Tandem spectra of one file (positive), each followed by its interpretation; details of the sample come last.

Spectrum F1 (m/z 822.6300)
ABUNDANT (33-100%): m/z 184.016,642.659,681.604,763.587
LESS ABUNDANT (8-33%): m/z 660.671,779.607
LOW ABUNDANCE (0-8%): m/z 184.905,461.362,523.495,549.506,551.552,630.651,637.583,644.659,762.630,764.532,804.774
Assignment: Ion formula probably C48H89NO7P+. Retention 54.8 min.
Fragment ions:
  184.016 C7H7NO3P+
  551.552 C40H71+
  763.587 C45H82NO6P+•

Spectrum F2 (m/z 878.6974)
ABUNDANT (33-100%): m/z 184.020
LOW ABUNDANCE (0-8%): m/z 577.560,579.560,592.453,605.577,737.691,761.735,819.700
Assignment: Ion formula probably C52H97NO7P+. Retention 56.5 min.

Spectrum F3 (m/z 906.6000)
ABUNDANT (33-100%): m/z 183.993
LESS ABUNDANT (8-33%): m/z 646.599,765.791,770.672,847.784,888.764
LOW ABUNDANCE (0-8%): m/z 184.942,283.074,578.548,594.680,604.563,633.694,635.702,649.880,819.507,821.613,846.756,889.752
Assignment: Ion formula probably C47H87NO13P+. The selected precursor is its M+2 isotope peak. Retention 61.2 min.

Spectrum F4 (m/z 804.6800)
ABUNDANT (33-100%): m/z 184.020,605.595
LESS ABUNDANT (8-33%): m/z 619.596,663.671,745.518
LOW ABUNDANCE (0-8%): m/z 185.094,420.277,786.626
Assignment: Ion formula probably C46H95NO7P+. A better scan would help confirm this. Retention 61.6 min.

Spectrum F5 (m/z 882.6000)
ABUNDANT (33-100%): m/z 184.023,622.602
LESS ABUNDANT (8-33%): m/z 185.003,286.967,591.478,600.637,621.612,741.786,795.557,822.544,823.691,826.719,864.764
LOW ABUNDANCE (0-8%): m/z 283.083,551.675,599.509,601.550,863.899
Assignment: Ion formula probably C45H89NO13P+. This ion alone may not settle the call. Retention 61.6 min.

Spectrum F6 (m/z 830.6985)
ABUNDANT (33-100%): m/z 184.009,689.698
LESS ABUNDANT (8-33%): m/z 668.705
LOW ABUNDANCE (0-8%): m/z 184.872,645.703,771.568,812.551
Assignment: Composition C48H97NO7P+; not identified further. A better scan would help confirm this. Retention 63.5 min.
Fragment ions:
  668.705 C47H90N+

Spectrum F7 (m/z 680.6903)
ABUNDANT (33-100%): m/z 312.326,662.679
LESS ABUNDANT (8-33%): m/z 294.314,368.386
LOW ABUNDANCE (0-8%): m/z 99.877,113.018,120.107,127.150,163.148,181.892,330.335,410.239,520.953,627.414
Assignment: Probably Cer 44:0;O2, C44H89NO3, as [M+H]+. Retention 64.0 min.
Fragment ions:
  294.314 C20H40N+
  312.326 C20H42NO+
  330.335 C20H44NO2+
  662.679 C44H88NO2+

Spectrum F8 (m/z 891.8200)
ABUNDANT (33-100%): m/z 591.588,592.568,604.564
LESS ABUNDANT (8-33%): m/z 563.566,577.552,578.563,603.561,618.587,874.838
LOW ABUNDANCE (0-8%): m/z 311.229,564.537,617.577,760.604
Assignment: Ion formula probably C56H108NO6+. The selected precursor is its M+1 isotope peak. Retention 69.2 min.

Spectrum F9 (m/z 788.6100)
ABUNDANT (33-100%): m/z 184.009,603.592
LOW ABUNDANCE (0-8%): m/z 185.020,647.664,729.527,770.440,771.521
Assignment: Ion formula probably C44H87NO8P+. A better scan would help confirm this. Retention 71.9 min.

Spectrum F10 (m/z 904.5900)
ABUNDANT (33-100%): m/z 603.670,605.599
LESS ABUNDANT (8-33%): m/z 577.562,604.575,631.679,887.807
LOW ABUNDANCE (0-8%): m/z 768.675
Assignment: A weak lead: PI 38:4, C47H83O13P, [M+NH4]+. Retention 73.6 min.
Fragment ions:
  604.575 C36H79NO3P+
  605.599 C44H77+

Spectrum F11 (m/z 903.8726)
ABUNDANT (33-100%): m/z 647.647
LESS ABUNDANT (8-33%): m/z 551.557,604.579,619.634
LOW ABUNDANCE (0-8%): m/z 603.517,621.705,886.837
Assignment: Ion formula probably C59H115O5+. This ion alone may not settle the call. Much of the strong signal is not assigned to this ion. Retention 74.8 min.

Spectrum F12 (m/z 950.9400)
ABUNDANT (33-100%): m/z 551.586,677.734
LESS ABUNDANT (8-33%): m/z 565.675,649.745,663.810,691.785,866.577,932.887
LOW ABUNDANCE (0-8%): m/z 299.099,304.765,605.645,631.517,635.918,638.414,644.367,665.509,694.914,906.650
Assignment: Ion formula probably C61H122NO5+. The selected precursor is its M+2 isotope peak. Retention 75.8 min.

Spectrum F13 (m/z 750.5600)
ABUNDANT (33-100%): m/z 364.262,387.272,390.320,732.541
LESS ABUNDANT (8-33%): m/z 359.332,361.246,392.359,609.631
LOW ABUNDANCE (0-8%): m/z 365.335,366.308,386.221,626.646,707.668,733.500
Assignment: Ion formula probably C40H81NO9P+. A better scan would help confirm this. Retention 77.4 min.
Fragment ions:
  359.332 C25H43O+
  387.272 C21H39O6+
  390.320 C21H44NO5+

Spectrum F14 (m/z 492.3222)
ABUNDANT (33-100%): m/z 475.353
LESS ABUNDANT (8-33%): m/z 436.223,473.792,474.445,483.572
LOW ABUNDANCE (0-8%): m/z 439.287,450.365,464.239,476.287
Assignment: Ion formula probably C28H47NO4P+. This ion alone may not settle the call. Much of the strong signal is not assigned to this ion. Retention 78.4 min.

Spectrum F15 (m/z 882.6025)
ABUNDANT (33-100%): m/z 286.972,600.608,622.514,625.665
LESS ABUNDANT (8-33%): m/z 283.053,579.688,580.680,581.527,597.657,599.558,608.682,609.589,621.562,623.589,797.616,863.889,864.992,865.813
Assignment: Ion formula probably C45H89NO13P+. This ion alone may not settle the call. Retention 79.2 min.
Fragment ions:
  599.558 C37H75O5+
  600.608 C41H78NO+
  621.562 C43H73O2+
  622.514 C34H73NO6P+

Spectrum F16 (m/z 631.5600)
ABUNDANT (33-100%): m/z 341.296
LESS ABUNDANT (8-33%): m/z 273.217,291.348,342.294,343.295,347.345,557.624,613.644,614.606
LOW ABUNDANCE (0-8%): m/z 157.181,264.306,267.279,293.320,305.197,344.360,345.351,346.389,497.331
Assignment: Formula candidates: C36H75N2O6+ (42% of fragment height). Retention 80.7 min.

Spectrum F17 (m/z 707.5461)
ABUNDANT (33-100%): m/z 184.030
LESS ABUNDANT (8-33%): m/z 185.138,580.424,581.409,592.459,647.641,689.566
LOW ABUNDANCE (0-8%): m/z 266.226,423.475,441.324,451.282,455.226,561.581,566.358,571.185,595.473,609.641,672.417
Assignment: Formula candidates: C41H76N2O5P+ (57% of fragment height). Retention 86.0 min.

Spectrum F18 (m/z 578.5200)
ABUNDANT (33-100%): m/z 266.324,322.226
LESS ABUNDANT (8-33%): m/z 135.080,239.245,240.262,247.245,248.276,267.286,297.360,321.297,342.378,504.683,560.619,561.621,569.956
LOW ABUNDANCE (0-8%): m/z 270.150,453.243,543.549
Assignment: Ion formula probably C37H69O4+. The selected precursor is its M+1 isotope peak. Retention 88.9 min.

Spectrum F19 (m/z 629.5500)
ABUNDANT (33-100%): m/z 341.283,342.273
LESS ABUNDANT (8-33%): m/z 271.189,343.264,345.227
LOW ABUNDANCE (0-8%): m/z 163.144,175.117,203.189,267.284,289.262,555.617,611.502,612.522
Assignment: Ion formula probably C41H73O4+. Retention 89.6 min.
Fragment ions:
  271.189 C15H27O4+
  341.283 C24H37O+
  343.264 C23H35O2+

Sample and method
Source: Homo sapiens
MS platform: LTQ Orbitrap Velos
Preparation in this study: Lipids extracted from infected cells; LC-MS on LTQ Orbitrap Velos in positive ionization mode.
This injection: treatment: icSARS-CoV delta ORF6 mutant infection; time: 36 h post-infection; strain: 2B4; dose: MOI 5; material: cells; method: lipidomics, positive ionization, LTQ Orbitrap Velos
Title: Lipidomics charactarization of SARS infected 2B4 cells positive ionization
Tags: proteomics
